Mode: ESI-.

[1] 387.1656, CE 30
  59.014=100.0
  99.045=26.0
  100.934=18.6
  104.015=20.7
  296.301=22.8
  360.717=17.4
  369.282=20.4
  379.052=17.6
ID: Ion formula C18H27O9-; adduct and structure open. A better scan would help confirm this. (p = 0.97) The spectrum may be mixed. Observed at 1046 s.
Peak assignments: m/z 99.045 C5H7O2-; m/z 59.014 C2H3O2-

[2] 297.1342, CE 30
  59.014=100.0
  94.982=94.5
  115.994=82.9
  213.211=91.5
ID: Best ion formula, uncertain: C15H21O6-. A better scan would help confirm this. The spectrum may be mixed. Observed at 1046 s.

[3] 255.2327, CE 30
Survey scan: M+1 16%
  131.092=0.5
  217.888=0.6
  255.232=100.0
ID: Best ion formula, uncertain: C16H31O2-. A better scan would help confirm this. Observed at 1046 s.

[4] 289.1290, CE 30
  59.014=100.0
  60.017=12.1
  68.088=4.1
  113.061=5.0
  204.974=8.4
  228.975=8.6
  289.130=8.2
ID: Best ion formula, uncertain: C13H21O7-. A better scan would help confirm this. (p = 0.89) The spectrum may be mixed. Observed at 1047 s.
Peak assignments: m/z 289.130 C13H21O7- precursor; m/z 113.061 C6H9O2-; m/z 59.014 C2H3O2-

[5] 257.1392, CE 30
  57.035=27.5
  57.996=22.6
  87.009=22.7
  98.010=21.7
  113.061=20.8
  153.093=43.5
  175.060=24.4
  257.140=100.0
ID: Ion formula C13H21O5-; adduct and structure open. A better scan would help confirm this. (p = 0.93) The spectrum may be mixed. Observed at 1047 s.
Peak assignments: m/z 257.140 C13H21O5- precursor; m/z 175.060 C7H11O5- (C6H10 lost); m/z 153.093 C9H13O2-; m/z 113.061 C6H9O2-; m/z 87.009 C3H3O3-; m/z 57.035 C3H5O-

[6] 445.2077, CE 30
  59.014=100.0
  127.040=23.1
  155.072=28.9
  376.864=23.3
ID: Best ion formula, uncertain: C21H33O10-. A better scan would help confirm this. (p = 0.77) The spectrum may be mixed. Observed at 1047 s.
Peak assignments: m/z 155.072 C8H11O3-; m/z 127.040 C6H7O3-; m/z 59.014 C2H3O2-

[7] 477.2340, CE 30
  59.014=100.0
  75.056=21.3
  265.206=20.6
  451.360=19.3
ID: Ion formula C22H37O11-; adduct and structure open. A better scan would help confirm this. (p = 0.92) The spectrum may be mixed. Observed at 1048 s.
Peak assignments: m/z 59.014 C2H3O2-

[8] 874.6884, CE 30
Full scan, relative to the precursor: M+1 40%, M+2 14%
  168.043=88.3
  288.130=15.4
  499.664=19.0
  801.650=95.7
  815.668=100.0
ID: Best ion formula, uncertain: C49H94NO11-. The selected precursor is its M+2 isotope peak. (p = 0.51). Observed at 1048 s.

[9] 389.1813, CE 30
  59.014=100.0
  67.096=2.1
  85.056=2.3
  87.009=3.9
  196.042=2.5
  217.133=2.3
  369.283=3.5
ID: Best ion formula, uncertain: C18H29O9-. (p = 0.67) The spectrum may be mixed. Observed at 1048 s.
Peak assignments: m/z 59.014 C2H3O2-

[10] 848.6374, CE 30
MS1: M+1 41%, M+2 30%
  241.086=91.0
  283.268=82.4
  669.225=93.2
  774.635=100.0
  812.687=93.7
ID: Ion formula C46H91NO10P-; adduct and structure open. Much of the strong signal is not assigned to this ion. Observed at 1048 s.

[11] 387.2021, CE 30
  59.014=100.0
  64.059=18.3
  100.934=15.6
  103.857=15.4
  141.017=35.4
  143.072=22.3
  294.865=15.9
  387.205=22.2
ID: Ion formula C19H31O8-; adduct and structure open. A better scan would help confirm this. (p = 0.90) The spectrum may be mixed. Observed at 1048 s.
Peak assignments: m/z 387.205 C19H31O8- precursor; m/z 143.072 C7H11O3-; m/z 59.014 C2H3O2-

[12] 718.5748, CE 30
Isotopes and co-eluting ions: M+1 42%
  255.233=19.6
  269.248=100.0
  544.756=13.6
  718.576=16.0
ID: Likely the lipid PE O-35:0 (C40H82NO7P, [M-H]-). (p = 0.70). Observed at 1049 s.
Peak assignments: m/z 718.576 C40H81NO7P- precursor; m/z 269.248 C17H33O2-; m/z 255.233 C16H31O2-

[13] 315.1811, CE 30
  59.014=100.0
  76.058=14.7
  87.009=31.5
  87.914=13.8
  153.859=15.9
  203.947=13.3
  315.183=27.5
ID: Best ion formula, uncertain: C16H27O6-. (p = 0.59) The spectrum may be mixed. Observed at 1050 s.
Peak assignments: m/z 315.183 C16H27O6- precursor; m/z 87.009 C3H3O3-; m/z 59.014 C2H3O2-

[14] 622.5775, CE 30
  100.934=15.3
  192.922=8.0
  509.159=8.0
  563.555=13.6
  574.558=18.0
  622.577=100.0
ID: Best ion formula, uncertain: C39H76NO4-. The spectrum may be mixed. Observed at 1050 s.

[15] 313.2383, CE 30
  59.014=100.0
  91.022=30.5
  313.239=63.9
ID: Ion formula C18H33O4-; adduct and structure open. A better scan would help confirm this. (p = 0.92) The spectrum may be mixed. Observed at 1051 s.
Peak assignments: m/z 313.239 C18H33O4- precursor; m/z 59.014 C2H3O2-

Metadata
Species: Caenorhabditis elegans
MS platform: Thermo Orbitrap ID-X Tribrid
Time: day 1 adult
Material: whole worms (day 1 adults)
Method: negative mode lipidomics, C18
Genotype: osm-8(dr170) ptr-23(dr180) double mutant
Medium: NGM plates with OP50, 51 mM NaCl
Run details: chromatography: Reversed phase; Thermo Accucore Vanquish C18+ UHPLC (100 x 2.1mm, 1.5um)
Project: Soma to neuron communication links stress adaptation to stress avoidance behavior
